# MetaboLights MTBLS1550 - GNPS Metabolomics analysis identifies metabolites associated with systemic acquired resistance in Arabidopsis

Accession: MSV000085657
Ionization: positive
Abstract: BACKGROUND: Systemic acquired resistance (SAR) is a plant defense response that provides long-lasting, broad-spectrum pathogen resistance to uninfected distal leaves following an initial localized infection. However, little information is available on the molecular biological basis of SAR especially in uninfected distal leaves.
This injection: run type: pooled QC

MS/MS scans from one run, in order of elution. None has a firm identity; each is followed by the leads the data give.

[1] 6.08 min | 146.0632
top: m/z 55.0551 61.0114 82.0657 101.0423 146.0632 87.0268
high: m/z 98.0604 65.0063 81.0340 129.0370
[M+H]+ of C6H11NOS; best candidate, uncertain: 5-methylsulfinylpentyl nitrile, C[S+]([O-])CCCCC#N. Likely class: Sulfoxides.
Fragment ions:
- 55.0551 = C4H7+ (C2H5NOS lost)
- 61.0114 = C2H5S+ (C4H7NO lost)
- 65.0063 = CH5OS+ (C5H7N lost)
- 81.0340 = C5H5O+ (CH7NS lost)
- 82.0657 = C5H8N+ (CH4OS lost)
- 87.0268 = C4H7S+ (C2H5NO lost)
- 98.0604 = C5H8NO+ (CH4S lost)
- 101.0423 = C5H9S+ (CH3NO lost)
- 129.0370 = C6H9OS+ (NH3 lost)
- 146.0632 = C6H12NOS+ precursor
Structure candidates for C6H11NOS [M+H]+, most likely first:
- 5-methylsulfinylpentyl nitrile, C[S+]([O-])CCCCC#N, p=0.65
- none of these, p=0.35

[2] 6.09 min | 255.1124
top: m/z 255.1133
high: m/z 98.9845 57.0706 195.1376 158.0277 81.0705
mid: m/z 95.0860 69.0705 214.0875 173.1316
Ion formula probably C15H15N2O2+. This spectrum alone may not be enough to confirm it.

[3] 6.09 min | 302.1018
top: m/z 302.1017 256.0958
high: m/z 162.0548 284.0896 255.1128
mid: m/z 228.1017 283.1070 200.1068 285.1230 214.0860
Ion formula probably C16H16NO5+.

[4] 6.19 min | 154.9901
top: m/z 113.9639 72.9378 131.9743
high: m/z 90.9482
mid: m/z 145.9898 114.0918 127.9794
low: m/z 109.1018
Reads as inorganic or metal-containing ion.

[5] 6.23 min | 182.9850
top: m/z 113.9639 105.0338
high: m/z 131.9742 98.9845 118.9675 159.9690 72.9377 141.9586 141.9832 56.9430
Reads as inorganic or metal-containing ion.

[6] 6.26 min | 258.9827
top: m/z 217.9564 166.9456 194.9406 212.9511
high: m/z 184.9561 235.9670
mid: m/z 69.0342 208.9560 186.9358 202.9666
Reads as inorganic or metal-containing ion.

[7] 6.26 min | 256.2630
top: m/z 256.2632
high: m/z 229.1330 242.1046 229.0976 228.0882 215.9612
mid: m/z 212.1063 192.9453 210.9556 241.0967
C16H34NO+; most likely C16H33NO as [M+H]+. No structure assigned. Much of the strong signal is not assigned to this ion.

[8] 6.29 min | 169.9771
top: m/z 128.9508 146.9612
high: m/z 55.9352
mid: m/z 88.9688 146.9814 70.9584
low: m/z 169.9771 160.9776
Reads as inorganic or metal-containing ion.

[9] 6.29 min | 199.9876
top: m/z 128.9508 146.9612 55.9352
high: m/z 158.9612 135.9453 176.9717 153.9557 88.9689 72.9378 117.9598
Reads as inorganic or metal-containing ion.

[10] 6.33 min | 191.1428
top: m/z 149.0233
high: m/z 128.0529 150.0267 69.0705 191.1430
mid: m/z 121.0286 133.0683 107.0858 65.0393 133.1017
Ion formula probably C13H19O+. Much of the strong signal is not assigned to this ion.

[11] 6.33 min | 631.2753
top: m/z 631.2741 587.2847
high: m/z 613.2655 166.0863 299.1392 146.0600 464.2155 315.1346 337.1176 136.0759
C34H39N4O8+; most likely C34H38N4O8 as [M+H]+. No structure assigned. Likely class: Tetrapyrroles and derivatives.
Fragment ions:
- 136.0759 = C8H10NO+
- 146.0600 = C9H8NO+
- 166.0863 = C9H12NO2+
- 299.1392 = C17H19N2O3+
- 315.1346 = C17H19N2O4+
- 464.2155 = C23H32N2O8+•
- 613.2655 = C34H37N4O7+ (H2O lost)
- 631.2741 = C34H39N4O8+ precursor
Structure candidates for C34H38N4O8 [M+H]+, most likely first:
- Brassica napus non-fluorescent chlorophyll catabolite 3, C=CC1=C(C)C(Cc2[nH]c(C3c4[nH]c(Cc5[nH]c(C=O)c(C)c5CCO)c(C)c4C(=O)C3C(=O)O)c(CCC(=O)O)c2C)NC1=O, p=0.45
- none of these, p=0.55

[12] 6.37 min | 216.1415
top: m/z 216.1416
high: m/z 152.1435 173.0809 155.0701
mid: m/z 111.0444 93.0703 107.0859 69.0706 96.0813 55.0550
Ion formula probably C11H22NOS+. This spectrum alone may not be enough to confirm it.
Fragment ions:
- 55.0550 = C4H7+
- 69.0706 = C5H9+
- 93.0703 = C7H9+
- 96.0813 = C6H10N+
- 107.0859 = C8H11+
- 152.1435 = C10H18N+ (CH4OS lost)
- 216.1416 = C11H22NOS+ precursor

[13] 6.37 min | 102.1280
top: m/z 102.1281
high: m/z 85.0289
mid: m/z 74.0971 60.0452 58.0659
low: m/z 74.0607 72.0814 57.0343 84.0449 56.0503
Composition C6H16N+; not identified further.

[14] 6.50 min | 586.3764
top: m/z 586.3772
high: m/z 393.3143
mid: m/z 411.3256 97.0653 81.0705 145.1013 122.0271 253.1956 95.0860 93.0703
Fragments with one fitting formula: 145.1013 C11H13+, 97.0653 C6H9O+, 95.0860 C7H11+, 93.0703 C7H9+, 81.0705 C6H9+.

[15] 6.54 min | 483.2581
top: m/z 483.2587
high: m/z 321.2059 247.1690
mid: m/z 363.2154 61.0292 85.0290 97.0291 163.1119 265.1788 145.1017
Ion formula probably C25H39O9+.
Fragment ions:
- 61.0292 = C2H5O2+
- 85.0290 = C4H5O2+
- 97.0291 = C5H5O2+
- 145.1017 = C11H13+
- 163.1119 = C11H15O+
- 247.1690 = C16H23O2+
- 321.2059 = C19H29O4+
- 483.2587 = C25H39O9+ precursor
